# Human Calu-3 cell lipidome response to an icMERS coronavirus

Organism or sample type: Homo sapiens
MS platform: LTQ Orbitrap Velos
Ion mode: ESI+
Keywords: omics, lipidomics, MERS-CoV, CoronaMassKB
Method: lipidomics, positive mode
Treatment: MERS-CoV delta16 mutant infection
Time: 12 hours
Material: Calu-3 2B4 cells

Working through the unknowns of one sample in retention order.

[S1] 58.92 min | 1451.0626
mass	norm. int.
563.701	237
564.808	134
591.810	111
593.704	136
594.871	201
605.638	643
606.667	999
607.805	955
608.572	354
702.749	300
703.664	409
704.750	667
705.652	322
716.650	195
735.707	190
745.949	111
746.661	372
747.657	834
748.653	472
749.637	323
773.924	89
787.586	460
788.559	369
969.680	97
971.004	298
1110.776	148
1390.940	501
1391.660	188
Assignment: Tentative composition C79H154NO17P2+. Much of the strong signal is not assigned to this ion.

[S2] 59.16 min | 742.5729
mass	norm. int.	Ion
339.287	224
353.313	193
376.283	62
378.309	44
390.278	706
404.294	999
406.303	71
418.323	97
601.570	85	C37H78O3P+ (C5H3NO4 lost)
683.578	143	C41H80O5P+ (CHNO2 lost)
724.582	213
Assignment: Tentative composition C42H81NO7P+.

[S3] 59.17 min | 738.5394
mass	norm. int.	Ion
93.070	96	C7H9+
95.085	218	C7H11+
97.065	132	C6H9O+
97.101	124	C7H13+
107.086	88	C8H11+
109.101	151	C8H13+
111.117	60	C8H15+
120.966	999
121.101	192	C9H13+
123.117	71	C9H15+
135.117	179	C10H15+
145.998	136	C2H6NNaO3P+
149.133	77	C11H17+
164.009	753	C2H8NNaO4P+
176.993	141	C3H7NaO5P+
266.285	80	C18H36N+
267.288	70
293.284	346	C20H37O+
294.316	818	C20H40N+
295.319	795
296.322	84
307.300	159	C21H39O+
427.223	83	C20H37NaO6P+
431.254	84	C20H41NaO6P+
441.238	188	C21H39NaO6P+
575.540	63
597.523	74	C38H70NaO3+ (C2H8NO4P lost)
695.499	97	C38H73NaO7P+ (C2H5N lost)
Assignment: The ion is C40H78NNaO7P+. This scan alone may not settle the call. Confidence 0.91.

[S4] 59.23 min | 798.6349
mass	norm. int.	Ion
184.029	999	C8H9O3P+•
185.010	40
655.767	52
656.721	228
657.702	632
739.633	123
755.641	46
Assignment: The ion is C46H89NO7P+. This scan alone may not settle the call. Confidence 0.91.

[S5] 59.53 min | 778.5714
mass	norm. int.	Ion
359.284	51
387.298	397
392.330	999	C21H47NO3P+
420.351	205
637.620	62
734.595	159
735.582	69
760.599	149
Assignment: Tentative composition C45H81NO7P+.

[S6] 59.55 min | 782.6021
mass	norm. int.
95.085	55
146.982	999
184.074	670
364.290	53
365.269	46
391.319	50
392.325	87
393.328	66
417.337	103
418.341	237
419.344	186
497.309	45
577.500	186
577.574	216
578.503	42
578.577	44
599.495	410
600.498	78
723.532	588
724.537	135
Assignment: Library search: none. Formula: undetermined. Neutral losses: C3H9N to 723.532. Fragments with one fitting formula: 95.085 C7H11+.

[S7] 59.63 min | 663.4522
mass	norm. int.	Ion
439.204	126	C26H32O4P+
495.266	999	C30H40O4P+ (C12H24 lost)
551.329	703	C34H48O4P+ (C8H16 lost)
607.391	196	C38H56O4P+ (C4H8 lost)
Assignment: [M+H]+ of C42H63O4P; probably Tris(2,4-di-tert-butylphenyl)phosphate, CC(C)(C)c1ccc(OP(=O)(Oc2ccc(C(C)(C)C)cc2C(C)(C)C)Oc2ccc(C(C)(C)C)cc2C(C)(C)C)c(C(C)(C)C)c1 or a near isomer. Confidence 0.75.
Possible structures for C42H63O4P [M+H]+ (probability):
  Tris(2,4-di-tert-butylphenyl)phosphate, CC(C)(C)c1ccc(OP(=O)(Oc2ccc(C(C)(C)C)cc2C(C)(C)C)Oc2ccc(C(C)(C)C)cc2C(C)(C)C)c(C(C)(C)C)c1 0.40
  tris(3,5-ditert-butylphenyl) phosphate, CC(C)(C)c1cc(OP(=O)(Oc2cc(C(C)(C)C)cc(C(C)(C)C)c2)Oc2cc(C(C)(C)C)cc(C(C)(C)C)c2)cc(C(C)(C)C)c1 0.04
  none of these 0.56

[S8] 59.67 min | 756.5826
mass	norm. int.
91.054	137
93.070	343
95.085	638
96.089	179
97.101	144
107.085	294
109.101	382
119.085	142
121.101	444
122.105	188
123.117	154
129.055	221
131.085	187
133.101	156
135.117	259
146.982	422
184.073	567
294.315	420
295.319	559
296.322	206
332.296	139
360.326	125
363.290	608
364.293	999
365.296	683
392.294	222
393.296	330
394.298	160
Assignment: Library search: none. Formula: undetermined. Fragments with one fitting formula: 135.117 C10H15+, 133.101 C10H13+, 131.085 C10H11+, 129.055 C6H9O3+, 123.117 C9H15+, 121.101 C9H13+, 119.085 C9H11+, 109.101 C8H13+, 107.085 C8H11+, 97.101 C7H13+, 95.085 C7H11+, 93.070 C7H9+, 91.054 C7H7+.
